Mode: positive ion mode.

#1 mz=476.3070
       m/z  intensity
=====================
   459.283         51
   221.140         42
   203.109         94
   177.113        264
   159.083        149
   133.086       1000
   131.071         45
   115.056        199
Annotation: Likely decaethylene glycol, OCCOCCOCCOCCOCCOCCOCCOCCOCCOCCO (C20H42O11, [M+NH4]+). A better scan would help confirm this. Elutes at 146 s.
Possible structures for C20H42O11 [M+NH4]+ (probability): 0.72 decaethylene glycol, OCCOCCOCCOCCOCCOCCOCCOCCOCCOCCO; 0.28 none of these
Peaks: m/z 131.071 C6H11O3+; m/z 133.086 C6H13O3+ (piece *CCOCCOCCO); m/z 177.113 C8H17O4+ (piece *CCOCCOCCOCCO)

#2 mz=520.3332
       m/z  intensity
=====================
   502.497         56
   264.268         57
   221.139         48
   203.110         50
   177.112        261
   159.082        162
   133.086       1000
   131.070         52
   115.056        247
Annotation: Likely undecaethylene glycol, OCCOCCOCCOCCOCCOCCOCCOCCOCCOCCOCCO (C22H46O12, [M+NH4]+). Elutes at 147 s.
Possible structures for C22H46O12 [M+NH4]+ (probability): 0.80 undecaethylene glycol, OCCOCCOCCOCCOCCOCCOCCOCCOCCOCCOCCO; 0.20 none of these
Peaks: m/z 131.070 C6H11O3+; m/z 133.086 C6H13O3+ (piece *CCOCCOCCO); m/z 177.112 C8H17O4+ (piece *CCOCCOCCOCCO); m/z 221.139 C10H21O5+ (piece *CCOCCOCCOCCOCCO)

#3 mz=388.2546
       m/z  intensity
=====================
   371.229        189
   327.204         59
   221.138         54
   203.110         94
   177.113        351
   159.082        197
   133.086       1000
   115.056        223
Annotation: Likely Octaethylene glycol, OCCOCCOCCOCCOCCOCCOCCOCCO (C16H34O9, [M+NH4]+). A better scan would help confirm this. Elutes at 149 s.
Possible structures for C16H34O9 [M+NH4]+ (probability): 0.72 Octaethylene glycol, OCCOCCOCCOCCOCCOCCOCCOCCO; 0.28 none of these
Peaks: m/z 133.086 C6H13O3+ (piece *CCOCCOCCO); m/z 177.113 C8H17O4+ (piece *CCOCCOCCOCCO); m/z 371.229 C16H35O9+ (NH3 lost)

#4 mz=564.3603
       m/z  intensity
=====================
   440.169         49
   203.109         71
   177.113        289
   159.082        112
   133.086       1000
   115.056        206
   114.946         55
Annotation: Likely dodecaethylene glycol, OCCOCCOCCOCCOCCOCCOCCOCCOCCOCCOCCOCCO (C24H50O13, [M+NH4]+). Likely class: Organooxygen compounds. Elutes at 151 s.
Possible structures for C24H50O13 [M+NH4]+ (probability): 0.73 dodecaethylene glycol, OCCOCCOCCOCCOCCOCCOCCOCCOCCOCCOCCOCCO; 0.27 none of these
Peaks: m/z 133.086 C6H13O3+ (piece *CCOCCOCCO); m/z 177.113 C8H17O4+ (piece *CCOCCOCCOCCO)

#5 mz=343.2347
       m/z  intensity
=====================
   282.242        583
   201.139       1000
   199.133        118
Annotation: Tentative formulas, best first: C16H31N4O4+, score 0.13. Elutes at 165 s.

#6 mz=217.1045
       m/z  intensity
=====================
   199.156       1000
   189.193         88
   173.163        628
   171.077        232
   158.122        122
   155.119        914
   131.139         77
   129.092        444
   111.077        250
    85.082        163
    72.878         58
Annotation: Not annotated. Elutes at 165 s.

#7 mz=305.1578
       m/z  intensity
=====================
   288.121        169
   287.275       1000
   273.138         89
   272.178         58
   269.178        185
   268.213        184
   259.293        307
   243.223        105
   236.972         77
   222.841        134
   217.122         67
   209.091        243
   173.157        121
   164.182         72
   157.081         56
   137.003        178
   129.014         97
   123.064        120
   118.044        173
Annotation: Composition C12H26NaO7+; not identified further. This ion alone may not settle the call. Some main peaks are unassigned, so the spectrum may be mixed. Elutes at 166 s.

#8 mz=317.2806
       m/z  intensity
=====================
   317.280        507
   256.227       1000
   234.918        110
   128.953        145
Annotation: Tentative composition C17H37N2O3+. A better scan would help confirm this. Elutes at 168 s.
Possible structures for C17H36N2O3 [M+H]+ (probability): 0.05 O=C(CCCCCCCCCCCO)NCCCNCCO (in silico); 0.05 CCCCCCCCCC(O)CC(=O)NCCCNCCO (in silico); 0.90 none of these
Peaks: m/z 256.227 C15H30NO2+ (C2H7NO lost); m/z 317.280 C17H37N2O3+ (precursor)

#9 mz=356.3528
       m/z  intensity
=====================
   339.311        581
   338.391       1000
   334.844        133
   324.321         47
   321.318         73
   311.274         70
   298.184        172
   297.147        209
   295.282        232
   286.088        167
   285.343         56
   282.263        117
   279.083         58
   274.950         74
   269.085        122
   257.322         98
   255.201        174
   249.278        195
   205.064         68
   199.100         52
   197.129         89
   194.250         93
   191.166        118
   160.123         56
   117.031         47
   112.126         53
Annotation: Tentative composition C22H46NO2+. Some main peaks are unassigned, so the spectrum may be mixed. Elutes at 173 s.

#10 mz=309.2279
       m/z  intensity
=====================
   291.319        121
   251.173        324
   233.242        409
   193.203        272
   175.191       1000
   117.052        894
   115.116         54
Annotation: Tentative composition C15H33O6+. A better scan would help confirm this. Some main peaks are unassigned, so the spectrum may be mixed. Elutes at 178 s.

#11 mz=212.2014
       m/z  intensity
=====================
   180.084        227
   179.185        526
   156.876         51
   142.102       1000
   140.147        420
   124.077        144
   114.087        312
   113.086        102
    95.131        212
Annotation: Tentative composition C13H26NO+. A better scan would help confirm this. Some main peaks are unassigned, so the spectrum may be mixed. Elutes at 179 s.

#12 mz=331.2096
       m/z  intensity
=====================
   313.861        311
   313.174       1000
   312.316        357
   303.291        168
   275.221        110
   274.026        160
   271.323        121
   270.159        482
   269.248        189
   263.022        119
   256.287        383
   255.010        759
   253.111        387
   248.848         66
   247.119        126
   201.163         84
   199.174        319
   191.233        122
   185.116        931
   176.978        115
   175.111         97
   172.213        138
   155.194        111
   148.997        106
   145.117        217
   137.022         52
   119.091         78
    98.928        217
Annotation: Tentative composition C15H32NaO6+. This ion alone may not settle the call. Some main peaks are unassigned, so the spectrum may be mixed. Elutes at 181 s.

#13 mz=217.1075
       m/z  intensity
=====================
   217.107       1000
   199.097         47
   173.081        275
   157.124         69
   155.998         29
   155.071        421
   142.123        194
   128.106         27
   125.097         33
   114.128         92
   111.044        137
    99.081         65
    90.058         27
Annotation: Tentative composition C10H17O5+. This spectrum alone may not be enough to confirm it. Elutes at 187 s.
Possible structures (probability): 0.09 bis(2-hydroxyethyl) hexanedioate, O=C(CCCCC(=O)OCCO)OCCO as [M+H-H2O]+; 0.09 Lactone G (AA-DEG), O=C1CCCCC(=O)OCCOCCO1 as [M+H]+; 0.06 6-[2-(2-hydroxyethoxy)ethoxy]-6-oxohexanoic acid, O=C(O)CCCCC(=O)OCCOCCO as [M+H-H2O]+; 0.76 none of these
Peaks: m/z 99.081 C6H11O+ (C4H6O4 lost); m/z 111.044 C6H7O2+ (C4H10O3 lost); m/z 125.097 C8H13O+ (C2H4O4 lost); m/z 155.071 C8H11O3+ (C2H6O2 lost); m/z 173.081 C8H13O4+ (C2H4O lost); m/z 199.097 C10H15O4+ (H2O lost); m/z 217.107 C10H17O5+ (precursor)

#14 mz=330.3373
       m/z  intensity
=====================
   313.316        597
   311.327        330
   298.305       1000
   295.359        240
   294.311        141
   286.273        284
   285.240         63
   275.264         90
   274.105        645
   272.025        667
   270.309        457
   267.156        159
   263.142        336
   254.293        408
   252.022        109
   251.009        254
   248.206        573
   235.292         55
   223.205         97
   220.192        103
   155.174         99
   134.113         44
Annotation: Tentative composition C20H44NO2+. Some main peaks are unassigned, so the spectrum may be mixed. Elutes at 189 s.

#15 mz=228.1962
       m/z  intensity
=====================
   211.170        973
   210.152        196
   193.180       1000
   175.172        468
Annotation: Tentative composition C13H26NO2+. Some main peaks are unassigned, so the spectrum may be mixed. Elutes at 192 s.

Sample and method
Source: Homo sapiens
Mass spectrometer: LTQ Orbitrap Velos
Study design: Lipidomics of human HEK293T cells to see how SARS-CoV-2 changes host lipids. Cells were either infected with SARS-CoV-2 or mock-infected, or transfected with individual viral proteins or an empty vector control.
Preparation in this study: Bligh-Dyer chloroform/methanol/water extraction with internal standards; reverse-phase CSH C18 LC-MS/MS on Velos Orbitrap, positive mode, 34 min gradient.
Material: cells
Strain: HEK293T
Time: 48 h
Treatment: viral protein NSP10 plasmid
Data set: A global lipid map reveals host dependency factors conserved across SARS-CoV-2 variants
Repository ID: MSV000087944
